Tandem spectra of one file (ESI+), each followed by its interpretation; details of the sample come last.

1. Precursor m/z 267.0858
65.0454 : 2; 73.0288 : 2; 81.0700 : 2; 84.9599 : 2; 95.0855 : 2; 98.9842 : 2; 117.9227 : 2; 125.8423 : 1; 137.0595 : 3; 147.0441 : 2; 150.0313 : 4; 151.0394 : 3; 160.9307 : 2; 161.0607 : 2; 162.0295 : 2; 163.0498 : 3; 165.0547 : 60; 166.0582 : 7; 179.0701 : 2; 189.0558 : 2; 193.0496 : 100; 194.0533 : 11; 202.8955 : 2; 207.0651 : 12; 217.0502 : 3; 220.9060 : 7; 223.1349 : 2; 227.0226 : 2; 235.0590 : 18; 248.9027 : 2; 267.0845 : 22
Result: C13H15O6+; most likely C13H14O6 as [M+H]+. No structure assigned. Confidence 0.72. Observed at 69 s.
Peak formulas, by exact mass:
165.0547 C9H9O3+
193.0496 C10H9O4+ (C3H6O2 lost)
207.0651 C11H11O4+ (C2H4O2 lost)
235.0590 C12H11O5+ (CH4O lost)
267.0845 C13H15O6+ precursor
Structure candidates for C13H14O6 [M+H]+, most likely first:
8% COC(=O)CC1OC(=O)c2c(OC)cc(OC)cc21
6% COC(=O)CC1OC(=O)c2c1ccc(OC)c2OC (in silico)
86% something else

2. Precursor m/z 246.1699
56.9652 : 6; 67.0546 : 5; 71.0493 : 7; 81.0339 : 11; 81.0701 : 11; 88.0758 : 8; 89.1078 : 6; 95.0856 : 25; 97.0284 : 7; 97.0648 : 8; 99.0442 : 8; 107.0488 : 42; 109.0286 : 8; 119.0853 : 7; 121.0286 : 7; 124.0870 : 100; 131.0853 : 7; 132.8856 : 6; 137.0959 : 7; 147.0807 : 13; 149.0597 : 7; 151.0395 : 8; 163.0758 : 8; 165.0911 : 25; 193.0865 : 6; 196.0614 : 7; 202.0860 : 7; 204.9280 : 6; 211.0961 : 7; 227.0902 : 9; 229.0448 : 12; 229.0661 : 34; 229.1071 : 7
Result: Tentative composition C12H24NO4+. Observed at 70 s.

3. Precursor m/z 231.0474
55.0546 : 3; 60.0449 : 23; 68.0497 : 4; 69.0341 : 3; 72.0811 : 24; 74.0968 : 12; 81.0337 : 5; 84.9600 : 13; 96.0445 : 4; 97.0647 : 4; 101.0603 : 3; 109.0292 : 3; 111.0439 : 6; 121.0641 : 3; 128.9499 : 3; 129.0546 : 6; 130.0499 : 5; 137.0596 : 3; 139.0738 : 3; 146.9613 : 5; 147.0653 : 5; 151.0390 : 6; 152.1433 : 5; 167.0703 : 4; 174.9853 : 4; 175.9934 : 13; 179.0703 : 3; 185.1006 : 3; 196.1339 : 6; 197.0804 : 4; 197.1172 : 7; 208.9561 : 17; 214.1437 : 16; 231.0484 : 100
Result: Precursor loses C4H8 to 174.9853. Low-mass fragments fit 101.0603 C5H9O2+, 69.0341 C4H5O+, 68.0497 C4H6N+, 60.0449 C2H6NO+. Observed at 74 s.

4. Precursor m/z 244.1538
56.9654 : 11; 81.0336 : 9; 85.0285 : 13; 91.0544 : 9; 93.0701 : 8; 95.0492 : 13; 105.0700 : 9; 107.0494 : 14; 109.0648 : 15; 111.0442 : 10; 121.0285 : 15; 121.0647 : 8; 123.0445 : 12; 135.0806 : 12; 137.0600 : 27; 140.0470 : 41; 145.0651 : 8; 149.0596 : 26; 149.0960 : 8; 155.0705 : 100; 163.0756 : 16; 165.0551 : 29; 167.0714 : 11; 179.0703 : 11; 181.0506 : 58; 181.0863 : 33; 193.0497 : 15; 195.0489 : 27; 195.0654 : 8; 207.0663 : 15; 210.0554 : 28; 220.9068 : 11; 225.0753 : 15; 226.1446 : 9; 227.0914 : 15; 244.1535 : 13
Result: C12H22NO4+; most likely C12H18O4 as [M+NH4]+. No structure assigned. Confidence 0.86. Observed at 84 s.
Peak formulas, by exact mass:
81.0336 C5H5O+
85.0285 C4H5O2+
91.0544 C7H7+
93.0701 C7H9+
95.0492 C6H7O+
105.0700 C8H9+
107.0494 C7H7O+
109.0648 C7H9O+
111.0442 C6H7O2+
121.0285 C7H5O2+
121.0647 C8H9O+
123.0445 C7H7O2+
135.0806 C9H11O+
140.0470 C7H8O3+•
145.0651 C10H9O+ (C2H13NO3 lost)
149.0596 C9H9O2+ (C3H13NO2 lost)
149.0960 C10H13O+ (C2H9NO3 lost)
155.0705 C8H11O3+ (C4H11NO lost)
163.0756 C10H11O2+ (C2H11NO2 lost)
167.0714 C9H11O3+ (C3H11NO lost)
181.0863 C10H13O3+ (C2H9NO lost)
226.1446 C12H20NO3+ (H2O lost)
244.1535 C12H22NO4+ precursor

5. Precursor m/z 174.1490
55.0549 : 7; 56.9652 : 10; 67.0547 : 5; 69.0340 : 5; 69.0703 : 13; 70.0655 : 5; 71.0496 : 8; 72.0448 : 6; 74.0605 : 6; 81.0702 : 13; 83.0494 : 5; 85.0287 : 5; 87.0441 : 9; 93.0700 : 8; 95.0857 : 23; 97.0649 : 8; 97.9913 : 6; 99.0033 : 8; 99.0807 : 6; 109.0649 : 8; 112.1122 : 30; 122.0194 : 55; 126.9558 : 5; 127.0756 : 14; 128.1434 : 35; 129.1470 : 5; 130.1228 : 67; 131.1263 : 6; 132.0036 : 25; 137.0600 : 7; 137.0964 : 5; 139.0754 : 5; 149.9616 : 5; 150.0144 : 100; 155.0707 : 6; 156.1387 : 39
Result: C9H20NO2+; most likely C9H19NO2 as [M+H]+. No structure assigned. Confidence 0.90. Observed at 86 s.
Peak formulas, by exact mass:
55.0549 C4H7+
67.0547 C5H7+
69.0340 C4H5O+
69.0703 C5H9+
70.0655 C4H8N+
71.0496 C4H7O+
72.0448 C3H6NO+
74.0605 C3H8NO+
81.0702 C6H9+ (C3H11NO2 lost)
83.0494 C5H7O+ (C4H13NO lost)
85.0287 C4H5O2+ (C5H15N lost)
87.0441 C4H7O2+ (C5H13N lost)
93.0700 C7H9+ (C2H11NO2 lost)
95.0857 C7H11+ (C2H9NO2 lost)
97.0649 C6H9O+ (C3H11NO lost)
99.0807 C6H11O+ (C3H9NO lost)
112.1122 C7H14N+ (C2H6O2 lost)
128.1434 C8H18N+ (CH2O2 lost)
130.1228 C7H16NO+ (C2H4O lost)
156.1387 C9H18NO+ (H2O lost)

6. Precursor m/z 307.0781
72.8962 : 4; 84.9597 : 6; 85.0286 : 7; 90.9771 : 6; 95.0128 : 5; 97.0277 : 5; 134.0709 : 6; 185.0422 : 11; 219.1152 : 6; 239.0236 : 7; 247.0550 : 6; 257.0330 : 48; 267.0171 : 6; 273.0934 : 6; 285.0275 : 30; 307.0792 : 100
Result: Tentative composition C13H16NaO7+. A better scan would help confirm this. Observed at 87 s.

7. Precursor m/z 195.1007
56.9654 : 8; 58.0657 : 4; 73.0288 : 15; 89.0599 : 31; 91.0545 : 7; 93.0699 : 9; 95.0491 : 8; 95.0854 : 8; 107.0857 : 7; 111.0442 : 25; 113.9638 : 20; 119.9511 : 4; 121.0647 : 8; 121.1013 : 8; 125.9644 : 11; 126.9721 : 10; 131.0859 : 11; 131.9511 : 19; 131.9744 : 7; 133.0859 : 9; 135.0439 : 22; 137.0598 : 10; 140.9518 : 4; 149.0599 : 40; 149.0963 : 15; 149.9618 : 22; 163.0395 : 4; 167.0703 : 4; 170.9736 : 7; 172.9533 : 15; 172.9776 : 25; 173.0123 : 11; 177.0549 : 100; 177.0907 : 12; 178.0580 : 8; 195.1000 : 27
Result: Tentative composition C11H15O3+. Observed at 90 s.

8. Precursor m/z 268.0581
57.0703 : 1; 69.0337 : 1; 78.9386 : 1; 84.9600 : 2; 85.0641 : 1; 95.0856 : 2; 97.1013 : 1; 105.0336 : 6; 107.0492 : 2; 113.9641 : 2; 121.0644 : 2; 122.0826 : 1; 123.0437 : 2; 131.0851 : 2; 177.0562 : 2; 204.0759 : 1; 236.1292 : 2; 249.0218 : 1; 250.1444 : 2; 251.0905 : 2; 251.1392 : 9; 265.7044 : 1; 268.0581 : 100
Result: Tentative composition C13H11NNaO4+. This ion alone may not settle the call. Observed at 91 s.

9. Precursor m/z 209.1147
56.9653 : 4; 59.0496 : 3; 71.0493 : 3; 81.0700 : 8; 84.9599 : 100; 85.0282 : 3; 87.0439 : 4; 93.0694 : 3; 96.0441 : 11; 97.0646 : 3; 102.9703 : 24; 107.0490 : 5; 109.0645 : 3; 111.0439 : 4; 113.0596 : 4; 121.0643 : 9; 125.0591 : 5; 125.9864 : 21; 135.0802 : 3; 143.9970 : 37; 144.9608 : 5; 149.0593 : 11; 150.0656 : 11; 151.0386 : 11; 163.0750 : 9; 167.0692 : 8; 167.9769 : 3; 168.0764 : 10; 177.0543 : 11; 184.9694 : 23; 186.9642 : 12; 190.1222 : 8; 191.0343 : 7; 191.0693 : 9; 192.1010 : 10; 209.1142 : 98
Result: Tentative composition C10H18NaO3+. The call may need more than this one scan. Much of the strong signal is not assigned to this ion. Observed at 91 s.

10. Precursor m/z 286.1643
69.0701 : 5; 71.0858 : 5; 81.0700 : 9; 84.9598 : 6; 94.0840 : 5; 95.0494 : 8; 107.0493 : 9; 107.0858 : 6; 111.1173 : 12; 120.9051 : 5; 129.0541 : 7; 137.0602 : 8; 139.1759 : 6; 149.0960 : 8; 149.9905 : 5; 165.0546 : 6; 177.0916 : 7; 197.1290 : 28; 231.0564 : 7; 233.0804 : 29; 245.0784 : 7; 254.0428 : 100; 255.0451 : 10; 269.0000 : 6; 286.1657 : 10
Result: Low-mass fragments fit 111.1173 C8H15+, 107.0858 C8H11+, 81.0700 C6H9+, 71.0858 C5H11+, 69.0701 C5H9+. Observed at 92 s.

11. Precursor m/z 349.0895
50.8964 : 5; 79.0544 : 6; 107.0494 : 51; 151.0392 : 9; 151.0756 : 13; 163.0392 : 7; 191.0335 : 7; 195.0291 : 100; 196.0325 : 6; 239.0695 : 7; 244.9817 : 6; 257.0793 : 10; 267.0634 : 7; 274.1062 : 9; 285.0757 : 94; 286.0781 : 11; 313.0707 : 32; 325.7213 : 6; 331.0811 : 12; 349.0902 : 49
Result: C15H18NaO8+; most likely C15H18O8 as [M+Na]+. No structure assigned. A better scan would help confirm this. Confidence 0.85. Observed at 92 s.
Peak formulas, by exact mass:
79.0544 C6H7+
107.0494 C7H7O+
151.0392 C8H7O3+
151.0756 C9H11O2+
163.0392 C9H7O3+
191.0335 C10H7O4+
195.0291 C9H7O5+
239.0695 C13H12NaO3+
257.0793 C13H14NaO4+ (C2H4O4 lost)
331.0811 C15H16NaO7+ (H2O lost)
349.0902 C15H18NaO8+ precursor
Structure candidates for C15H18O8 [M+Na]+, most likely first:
5% Coumaroyl Hexoside, O=C(C=Cc1ccc(O)cc1)OC1OC(CO)C(O)C(O)C1O
5% O=C(C=Cc1ccc(O)cc1)OC1C(O)C(O)C(O)C(O)C1O
3% 3-O-(cis-4-coumaroyl)-glucopyranose, O=C(C=Cc1ccc(O)cc1)OC1C(O)C(O)OC(CO)C1O
3% O=C(O)C=Cc1ccc(OC2OC(CO)C(O)C(O)C2O)cc1
84% something else

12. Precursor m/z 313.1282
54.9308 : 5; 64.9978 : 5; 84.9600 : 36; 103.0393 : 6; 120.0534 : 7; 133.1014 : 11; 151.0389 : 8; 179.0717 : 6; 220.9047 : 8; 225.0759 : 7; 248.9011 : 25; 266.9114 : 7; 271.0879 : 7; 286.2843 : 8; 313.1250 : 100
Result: Low-mass fragments fit 133.1014 C10H13+, 103.0393 C4H7O3+. Observed at 95 s.

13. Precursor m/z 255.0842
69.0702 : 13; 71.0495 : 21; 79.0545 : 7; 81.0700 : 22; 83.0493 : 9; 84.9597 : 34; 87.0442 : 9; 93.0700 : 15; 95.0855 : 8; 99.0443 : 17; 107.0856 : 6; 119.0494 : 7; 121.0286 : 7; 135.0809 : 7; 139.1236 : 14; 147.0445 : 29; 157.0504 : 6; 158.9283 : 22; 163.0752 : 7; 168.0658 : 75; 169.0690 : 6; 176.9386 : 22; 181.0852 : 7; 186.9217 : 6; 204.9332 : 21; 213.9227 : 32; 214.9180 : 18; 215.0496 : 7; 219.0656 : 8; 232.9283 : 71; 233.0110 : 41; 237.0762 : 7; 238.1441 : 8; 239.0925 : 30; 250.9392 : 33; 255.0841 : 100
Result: Low-mass fragments fit 95.0855 C7H11+, 93.0700 C7H9+, 87.0442 C4H7O2+, 81.0700 C6H9+, 79.0545 C6H7+, 71.0495 C4H7O+, 69.0702 C5H9+. Observed at 100 s.

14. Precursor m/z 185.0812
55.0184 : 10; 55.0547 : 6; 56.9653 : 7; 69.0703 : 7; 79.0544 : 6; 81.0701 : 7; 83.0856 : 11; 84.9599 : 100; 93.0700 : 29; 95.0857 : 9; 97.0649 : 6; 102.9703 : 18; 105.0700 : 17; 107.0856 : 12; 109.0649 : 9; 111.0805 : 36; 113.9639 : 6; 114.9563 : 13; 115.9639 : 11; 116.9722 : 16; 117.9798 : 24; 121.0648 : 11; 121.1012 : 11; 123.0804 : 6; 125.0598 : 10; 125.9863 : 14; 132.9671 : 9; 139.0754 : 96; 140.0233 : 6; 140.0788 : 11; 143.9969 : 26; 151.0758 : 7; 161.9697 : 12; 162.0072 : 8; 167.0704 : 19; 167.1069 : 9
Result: Tentative composition C9H13O4+. Observed at 102 s.

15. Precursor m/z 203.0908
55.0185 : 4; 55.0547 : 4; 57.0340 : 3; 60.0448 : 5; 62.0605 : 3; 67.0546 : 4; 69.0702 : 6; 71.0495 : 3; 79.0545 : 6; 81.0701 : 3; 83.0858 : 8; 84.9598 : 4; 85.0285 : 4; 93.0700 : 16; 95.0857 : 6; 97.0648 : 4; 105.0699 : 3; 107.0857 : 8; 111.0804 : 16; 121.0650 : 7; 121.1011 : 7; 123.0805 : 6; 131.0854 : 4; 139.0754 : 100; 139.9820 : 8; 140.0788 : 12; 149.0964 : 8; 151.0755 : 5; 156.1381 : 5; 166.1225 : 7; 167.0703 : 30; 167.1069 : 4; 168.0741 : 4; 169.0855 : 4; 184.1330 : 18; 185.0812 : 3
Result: C9H15O5+; most likely C9H14O5 as [M+H]+. No structure assigned. Confidence 0.85. Observed at 102 s.
Peak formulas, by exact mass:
55.0185 C3H3O+
55.0547 C4H7+
69.0702 C5H9+
79.0545 C6H7+
83.0858 C6H11+
93.0700 C7H9+
95.0857 C7H11+
107.0857 C8H11+ (CH4O5 lost)
111.0804 C7H11O+ (C2H4O4 lost)
121.0650 C8H9O+ (CH6O4 lost)
123.0805 C8H11O+ (CH4O4 lost)
139.0754 C8H11O2+ (CH2O2 + H2O lost)
167.0703 C9H11O3+ (2 H2O lost)

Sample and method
Mass spectrometer: Q Exactive
Sample metadata: material: bedding; run type: medium control
Title: ONR RatStudy
Repository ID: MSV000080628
